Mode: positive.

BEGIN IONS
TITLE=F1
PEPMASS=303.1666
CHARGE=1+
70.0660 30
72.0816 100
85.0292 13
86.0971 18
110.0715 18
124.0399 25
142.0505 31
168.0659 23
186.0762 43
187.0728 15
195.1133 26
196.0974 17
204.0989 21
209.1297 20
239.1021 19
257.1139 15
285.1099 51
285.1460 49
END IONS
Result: Fragments with one fitting formula: 142.0505 C6H8NO3+, 124.0399 C6H6NO2+, 110.0715 C5H8N3+, 86.0971 C5H12N+, 85.0292 C4H5O2+, 72.0816 C4H10N+, 70.0660 C4H8N+. Commonly read as 110.0715 (histidine immonium), 86.0971 (leucine or isoleucine immonium), 70.0660 (proline immonium), though other structures fit. RT = 4.9 min

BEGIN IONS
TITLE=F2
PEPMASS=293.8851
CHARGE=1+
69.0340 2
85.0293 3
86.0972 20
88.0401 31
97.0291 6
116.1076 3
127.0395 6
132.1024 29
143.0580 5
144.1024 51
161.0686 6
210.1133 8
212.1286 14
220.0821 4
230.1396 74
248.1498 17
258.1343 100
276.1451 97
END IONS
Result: Fragments with one fitting formula: 88.0401 C3H6NO2+, 86.0972 C5H12N+. Commonly read as 86.0972 (leucine or isoleucine immonium), though other structures fit. RT = 4.9 min

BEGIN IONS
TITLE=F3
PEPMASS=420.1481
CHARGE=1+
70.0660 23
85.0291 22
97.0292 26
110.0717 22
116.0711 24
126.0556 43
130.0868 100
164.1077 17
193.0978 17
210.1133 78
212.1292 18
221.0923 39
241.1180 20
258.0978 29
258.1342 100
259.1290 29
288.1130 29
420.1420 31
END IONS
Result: Fragments with one fitting formula: 164.1077 C10H14NO+, 130.0868 C6H12NO2+, 126.0556 C6H8NO2+, 116.0711 C5H10NO2+, 110.0717 C5H8N3+, 97.0292 C5H5O2+, 85.0291 C4H5O2+, 70.0660 C4H8N+. Commonly read as 110.0717 (histidine immonium), 70.0660 (proline immonium), though other structures fit. RT = 4.9 min

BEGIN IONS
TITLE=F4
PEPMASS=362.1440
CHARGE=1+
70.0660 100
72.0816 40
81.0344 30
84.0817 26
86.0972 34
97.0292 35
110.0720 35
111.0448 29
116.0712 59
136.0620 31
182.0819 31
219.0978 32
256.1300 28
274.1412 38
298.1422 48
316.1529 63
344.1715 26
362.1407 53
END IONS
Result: Precursor loses C6H12O6 to 182.0819. Fragments with one fitting formula: 116.0712 C5H10NO2+, 111.0448 C6H7O2+, 110.0720 C5H8N3+, 97.0292 C5H5O2+, 86.0972 C5H12N+, 84.0817 C5H10N+, 81.0344 C5H5O+, 72.0816 C4H10N+, 70.0660 C4H8N+. Commonly read as 110.0720 (histidine immonium), 86.0972 (leucine or isoleucine immonium), 84.0817 (lysine or pipecolate immonium), though other structures fit. RT = 4.9 min

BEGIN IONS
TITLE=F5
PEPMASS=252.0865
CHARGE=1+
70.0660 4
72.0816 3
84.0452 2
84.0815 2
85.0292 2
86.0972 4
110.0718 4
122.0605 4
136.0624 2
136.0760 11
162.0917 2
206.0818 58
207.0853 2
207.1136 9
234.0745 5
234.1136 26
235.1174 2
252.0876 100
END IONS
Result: Best ion formula, uncertain: C12H14NO5+. RT = 4.9 min.
Peak formulas, by exact mass: 70.0660 C4H8N+; 72.0816 C4H10N+; 85.0292 C4H5O2+; 122.0605 C7H8NO+; 136.0760 C8H10NO+; 206.0818 C11H12NO3+ (loss of CH2O2); 252.0876 C12H14NO5+ precursor

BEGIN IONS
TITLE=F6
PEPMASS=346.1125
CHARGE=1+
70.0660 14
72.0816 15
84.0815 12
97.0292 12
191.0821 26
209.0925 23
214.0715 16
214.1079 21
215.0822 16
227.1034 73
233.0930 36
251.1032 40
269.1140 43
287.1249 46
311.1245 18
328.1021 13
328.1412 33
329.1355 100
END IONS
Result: Likely calcium adduct ion: CaC9H23N4O6Na+. RT = 4.9 min

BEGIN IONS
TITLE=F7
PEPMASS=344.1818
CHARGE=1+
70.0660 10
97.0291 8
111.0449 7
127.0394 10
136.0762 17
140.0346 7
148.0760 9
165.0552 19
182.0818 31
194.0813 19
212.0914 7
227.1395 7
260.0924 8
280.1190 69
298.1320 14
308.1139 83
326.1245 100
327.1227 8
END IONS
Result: Composition C15H26N3O6+; not identified further. This scan alone may not settle the call. RT = 4.9 min

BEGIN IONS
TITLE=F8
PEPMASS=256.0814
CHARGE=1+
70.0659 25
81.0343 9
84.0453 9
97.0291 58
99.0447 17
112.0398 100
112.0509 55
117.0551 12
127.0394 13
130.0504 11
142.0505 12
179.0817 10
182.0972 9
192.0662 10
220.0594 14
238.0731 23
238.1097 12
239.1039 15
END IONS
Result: Precursor loses H2O to 238.0731, C5H7NO3 to 127.0394. Fragments with one fitting formula: 142.0505 C6H8NO3+, 130.0504 C5H8NO3+, 127.0394 C6H7O3+, 117.0551 C5H9O3+, 112.0509 C4H6N3O+, 112.0398 C5H6NO2+, 99.0447 C5H7O2+, 97.0291 C5H5O2+, 84.0453 C4H6NO+, 81.0343 C5H5O+, 70.0659 C4H8N+. Commonly read as 70.0659 (proline immonium), though other structures fit. RT = 4.9 min

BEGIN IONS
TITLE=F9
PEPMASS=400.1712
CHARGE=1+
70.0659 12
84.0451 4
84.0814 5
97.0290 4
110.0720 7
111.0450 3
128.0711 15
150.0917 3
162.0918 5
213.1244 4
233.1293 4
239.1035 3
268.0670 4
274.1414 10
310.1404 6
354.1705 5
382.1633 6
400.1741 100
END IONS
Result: Best ion formula, uncertain: C17H26N3O8+. RT = 4.9 min.
Peak formulas, by exact mass: 70.0659 C4H8N+; 84.0451 C4H6NO+; 84.0814 C5H10N+; 97.0290 C5H5O2+; 110.0720 C5H8N3+; 111.0450 C6H7O2+; 128.0711 C6H10NO2+; 150.0917 C9H12NO+; 162.0918 C10H12NO+; 213.1244 C10H17N2O3+; 233.1293 C13H17N2O2+; 239.1035 C11H15N2O4+; 274.1414 C11H20N3O5+; 310.1404 C14H20N3O5+ (loss of C3H6O3); 382.1633 C17H24N3O7+ (loss of H2O); 400.1741 C17H26N3O8+ precursor

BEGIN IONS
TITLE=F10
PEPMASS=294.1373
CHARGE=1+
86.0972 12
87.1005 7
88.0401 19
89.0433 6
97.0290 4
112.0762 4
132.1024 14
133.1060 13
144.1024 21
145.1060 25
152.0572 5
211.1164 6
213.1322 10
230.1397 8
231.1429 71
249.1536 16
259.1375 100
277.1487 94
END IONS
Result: Fragments with one fitting formula: 144.1024 C7H14NO2+, 132.1024 C6H14NO2+, 88.0401 C3H6NO2+, 86.0972 C5H12N+. RT = 4.9 min

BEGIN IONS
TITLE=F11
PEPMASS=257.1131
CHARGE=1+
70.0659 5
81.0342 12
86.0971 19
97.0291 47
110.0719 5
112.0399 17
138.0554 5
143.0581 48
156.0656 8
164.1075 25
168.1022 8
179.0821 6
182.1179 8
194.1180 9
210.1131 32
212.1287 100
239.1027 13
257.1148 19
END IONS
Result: Composition C11H17N2O5+; not identified further. This ion alone may not settle the call. RT = 4.9 min.
Peak formulas, by exact mass: 70.0659 C4H8N+; 81.0342 C5H5O+; 86.0971 C5H12N+; 97.0291 C5H5O2+; 112.0399 C5H6NO2+; 138.0554 C7H8NO2+; 156.0656 C7H10NO3+; 164.1075 C10H14NO+ (loss of CH3NO4); 168.1022 C9H14NO2+ (loss of C2H3NO3); 179.0821 C9H11N2O2+ (loss of C2H6O3); 182.1179 C10H16NO2+ (loss of CHNO3); 257.1148 C11H17N2O5+ precursor

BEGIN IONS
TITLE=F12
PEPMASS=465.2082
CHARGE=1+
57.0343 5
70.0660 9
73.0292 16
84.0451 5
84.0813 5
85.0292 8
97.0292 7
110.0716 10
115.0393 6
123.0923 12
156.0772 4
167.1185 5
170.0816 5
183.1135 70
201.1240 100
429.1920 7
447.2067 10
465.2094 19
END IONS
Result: Fragments with one fitting formula: 167.1185 C9H15N2O+, 123.0923 C7H11N2+, 115.0393 C5H7O3+, 110.0716 C5H8N3+, 97.0292 C5H5O2+, 85.0292 C4H5O2+, 84.0451 C4H6NO+, 73.0292 C3H5O2+, 70.0660 C4H8N+. RT = 4.9 min

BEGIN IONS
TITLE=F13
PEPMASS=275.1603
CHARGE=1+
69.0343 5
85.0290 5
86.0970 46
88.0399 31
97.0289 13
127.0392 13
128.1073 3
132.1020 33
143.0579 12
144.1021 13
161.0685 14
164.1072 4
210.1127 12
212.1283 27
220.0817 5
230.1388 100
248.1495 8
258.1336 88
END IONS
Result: Precursor loses CH3NO to 230.1388. Fragments with one fitting formula: 127.0392 C6H7O3+, 97.0289 C5H5O2+, 88.0399 C3H6NO2+, 86.0970 C5H12N+, 85.0290 C4H5O2+, 69.0343 C4H5O+. Commonly read as 86.0970 (leucine or isoleucine immonium), though other structures fit. RT = 4.9 min

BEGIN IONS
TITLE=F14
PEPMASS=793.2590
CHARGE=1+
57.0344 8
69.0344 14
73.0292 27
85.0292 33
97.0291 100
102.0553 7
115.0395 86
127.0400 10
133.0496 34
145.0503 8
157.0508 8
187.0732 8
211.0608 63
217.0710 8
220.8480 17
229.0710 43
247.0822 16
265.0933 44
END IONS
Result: Fragments with one fitting formula: 145.0503 C6H9O4+, 127.0400 C6H7O3+, 115.0395 C5H7O3+, 102.0553 C4H8NO2+, 97.0291 C5H5O2+, 85.0292 C4H5O2+, 73.0292 C3H5O2+, 69.0344 C4H5O+, 57.0344 C3H5O+. RT = 4.9 min

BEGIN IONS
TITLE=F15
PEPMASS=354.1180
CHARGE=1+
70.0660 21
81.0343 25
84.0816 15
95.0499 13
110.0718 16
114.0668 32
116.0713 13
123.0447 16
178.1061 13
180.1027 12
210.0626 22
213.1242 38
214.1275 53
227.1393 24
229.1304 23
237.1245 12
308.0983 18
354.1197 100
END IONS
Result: Fragments with one fitting formula: 123.0447 C7H7O2+, 116.0713 C5H10NO2+, 114.0668 C4H8N3O+, 110.0718 C5H8N3+, 95.0499 C6H7O+, 84.0816 C5H10N+, 81.0343 C5H5O+, 70.0660 C4H8N+. Commonly read as 110.0718 (histidine immonium), 84.0816 (lysine or pipecolate immonium), 70.0660 (proline immonium), though other structures fit. RT = 4.9 min

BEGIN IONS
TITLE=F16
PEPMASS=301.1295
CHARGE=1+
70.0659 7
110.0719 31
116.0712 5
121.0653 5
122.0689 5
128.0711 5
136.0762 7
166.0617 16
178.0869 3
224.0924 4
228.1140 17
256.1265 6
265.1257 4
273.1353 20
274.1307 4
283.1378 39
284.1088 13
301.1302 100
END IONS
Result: Best ion formula, uncertain: C15H17N4O3+. RT = 4.9 min.
Peak formulas, by exact mass: 70.0659 C4H8N+; 110.0719 C5H8N3+; 116.0712 C5H10NO2+; 121.0653 C8H9O+; 128.0711 C6H10NO2+; 136.0762 C8H10NO+; 166.0617 C7H8N3O2+; 178.0869 C10H12NO2+; 224.0924 C9H12N4O3+•; 228.1140 C13H14N3O+ (loss of C2H3NO2); 273.1353 C14H17N4O2+ (loss of CO); 301.1302 C15H17N4O3+ precursor

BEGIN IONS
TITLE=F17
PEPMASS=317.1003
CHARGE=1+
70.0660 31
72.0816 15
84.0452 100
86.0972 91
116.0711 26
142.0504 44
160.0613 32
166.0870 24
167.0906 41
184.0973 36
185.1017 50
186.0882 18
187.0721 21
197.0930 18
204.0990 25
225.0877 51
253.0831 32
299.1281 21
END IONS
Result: Fragments with one fitting formula: 160.0613 C6H10NO4+, 142.0504 C6H8NO3+, 116.0711 C5H10NO2+, 86.0972 C5H12N+, 84.0452 C4H6NO+, 72.0816 C4H10N+, 70.0660 C4H8N+. Commonly read as 86.0972 (leucine or isoleucine immonium), 84.0452 (glutamate or glutamine fragment), 70.0660 (proline immonium), though other structures fit. RT = 4.9 min

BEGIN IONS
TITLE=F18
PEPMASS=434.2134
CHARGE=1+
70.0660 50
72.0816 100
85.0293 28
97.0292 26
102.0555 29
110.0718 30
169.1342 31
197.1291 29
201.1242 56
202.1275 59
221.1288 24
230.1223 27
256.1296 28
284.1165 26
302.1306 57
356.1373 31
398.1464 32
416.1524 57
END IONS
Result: Fragments with one fitting formula: 169.1342 C9H17N2O+, 110.0718 C5H8N3+, 102.0555 C4H8NO2+, 97.0292 C5H5O2+, 85.0293 C4H5O2+, 72.0816 C4H10N+, 70.0660 C4H8N+. Commonly read as 110.0718 (histidine immonium), 70.0660 (proline immonium), though other structures fit. RT = 4.9 min

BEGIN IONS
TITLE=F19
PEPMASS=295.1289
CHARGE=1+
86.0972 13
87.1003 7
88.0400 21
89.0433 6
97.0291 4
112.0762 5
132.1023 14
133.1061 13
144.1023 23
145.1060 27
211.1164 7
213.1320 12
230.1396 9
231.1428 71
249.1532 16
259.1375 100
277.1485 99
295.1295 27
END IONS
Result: Fragments with one fitting formula: 144.1023 C7H14NO2+, 132.1023 C6H14NO2+, 88.0400 C3H6NO2+, 86.0972 C5H12N+. RT = 4.9 min

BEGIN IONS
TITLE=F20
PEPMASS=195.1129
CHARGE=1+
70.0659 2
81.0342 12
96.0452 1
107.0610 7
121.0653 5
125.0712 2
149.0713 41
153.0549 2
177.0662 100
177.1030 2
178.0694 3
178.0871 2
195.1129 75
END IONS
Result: Ion C10H15N2O2+, likely [M+H]+ of C10H14N2O2; structure open. RT = 4.9 min

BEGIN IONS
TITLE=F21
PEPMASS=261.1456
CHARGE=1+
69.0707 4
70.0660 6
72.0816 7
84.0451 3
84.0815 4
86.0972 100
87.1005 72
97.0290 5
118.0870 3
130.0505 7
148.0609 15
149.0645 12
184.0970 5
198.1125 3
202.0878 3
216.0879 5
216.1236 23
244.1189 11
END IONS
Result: Tentatively Leu-Glu, CC(C)CC(N)C(=O)NC(CCC(=O)O)C(=O)O or a related isomer (C11H20N2O5, [M+H]+). Likely class: Carboxylic acids and derivatives. RT = 4.9 min.
Peak formulas, by exact mass: 70.0660 C4H8N+; 72.0816 C4H10N+; 86.0972 C5H12N+; 97.0290 C5H5O2+; 130.0505 C5H8NO3+; 148.0609 C5H10NO4+; 184.0970 C9H14NO3+ (loss of C2H7NO2); 216.0879 C9H14NO5+ (loss of C2H7N); 216.1236 C10H18NO4+ (loss of CH3NO); 244.1189 C11H18NO5+ (loss of NH3)
Possible structures for C11H20N2O5 [M+H]+ (probability): Isoleucylglutamate, CCC(C)C(N)C(=O)NC(CCC(=O)O)C(=O)O, p=0.16; Leu-Glu, CC(C)CC(N)C(=O)NC(CCC(=O)O)C(=O)O, p=0.08; something else, p=0.76

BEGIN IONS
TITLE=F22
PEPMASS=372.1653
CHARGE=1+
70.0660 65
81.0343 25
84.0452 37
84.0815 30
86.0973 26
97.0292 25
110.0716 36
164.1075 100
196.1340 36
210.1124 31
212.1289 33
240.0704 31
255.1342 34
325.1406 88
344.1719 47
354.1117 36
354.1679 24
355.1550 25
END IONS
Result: Best ion formula, uncertain: C17H26NO8+. RT = 4.9 min.
Peak formulas, by exact mass: 70.0660 C4H8N+; 81.0343 C5H5O+; 84.0452 C4H6NO+; 84.0815 C5H10N+; 86.0973 C5H12N+; 97.0292 C5H5O2+; 164.1075 C10H14NO+; 196.1340 C11H18NO2+; 212.1289 C11H18NO3+; 344.1719 C16H26NO7+ (loss of CO)

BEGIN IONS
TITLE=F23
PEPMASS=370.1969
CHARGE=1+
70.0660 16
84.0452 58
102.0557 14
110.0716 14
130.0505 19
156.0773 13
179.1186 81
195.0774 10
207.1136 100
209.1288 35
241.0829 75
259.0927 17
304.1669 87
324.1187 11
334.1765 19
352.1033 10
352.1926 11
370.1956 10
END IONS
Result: Candidate ion formulas, none certain: C17H28N3O6+ (90% of fragment height). If right, neutral C17H27N3O6, [M+H]+. Under C17H28N3O6+: assigned ions: 334.1765 C17H24N3O4+, 304.1669 C16H22N3O3+, 259.0927 C10H15N2O6+, 241.0829 C10H13N2O5+, 209.1288 C11H17N2O2+, 207.1136 C11H15N2O2+, 195.0774 C9H11N2O3+, 179.1186 C10H15N2O+, 156.0773 C6H10N3O2+, 130.0505 C5H8NO3+, 110.0716 C5H8N3+, 102.0557 C4H8NO2+, 84.0452 C4H6NO+, 70.0660 C4H8N+. Precursor loses 2 H2O to 334.1765. RT = 4.9 min

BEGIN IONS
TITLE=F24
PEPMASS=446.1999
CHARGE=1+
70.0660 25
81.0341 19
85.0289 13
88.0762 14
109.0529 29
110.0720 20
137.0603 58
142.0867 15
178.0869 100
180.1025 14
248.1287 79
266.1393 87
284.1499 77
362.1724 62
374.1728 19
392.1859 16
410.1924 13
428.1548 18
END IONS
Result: Candidate ion formulas, none certain: C24H32NO5S+ (85% of fragment height). Fragments with one fitting formula: 142.0867 C7H12NO2+, 110.0720 C5H8N3+, 88.0762 C4H10NO+, 85.0289 C4H5O2+, 81.0341 C5H5O+, 70.0660 C4H8N+. Commonly read as 110.0720 (histidine immonium), 70.0660 (proline immonium), though other structures fit. RT = 4.9 min

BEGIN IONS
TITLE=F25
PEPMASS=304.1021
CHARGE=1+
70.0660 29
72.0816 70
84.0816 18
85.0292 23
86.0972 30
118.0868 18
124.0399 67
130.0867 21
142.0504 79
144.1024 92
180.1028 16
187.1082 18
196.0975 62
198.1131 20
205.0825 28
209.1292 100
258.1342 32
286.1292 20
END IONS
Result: Ion C12H18NO8+, likely [M+H]+ of C12H17NO8; structure open. RT = 4.9 min.
Peak formulas, by exact mass: 70.0660 C4H8N+; 72.0816 C4H10N+; 84.0816 C5H10N+; 85.0292 C4H5O2+; 86.0972 C5H12N+; 118.0868 C5H12NO2+; 124.0399 C6H6NO2+; 130.0867 C6H12NO2+; 142.0504 C6H8NO3+; 144.1024 C7H14NO2+; 180.1028 C10H14NO2+; 196.0975 C10H14NO3+; 198.1131 C10H16NO3+

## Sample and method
Source given for the study: cereal vinegar sediment (food)
Mass spectrometer: Q Exactive HF-X
Run details: method: positive mode, HSS T3, Q Exactive HF-X; extract: 80% methanol; material: cereal vinegar sediment
Study: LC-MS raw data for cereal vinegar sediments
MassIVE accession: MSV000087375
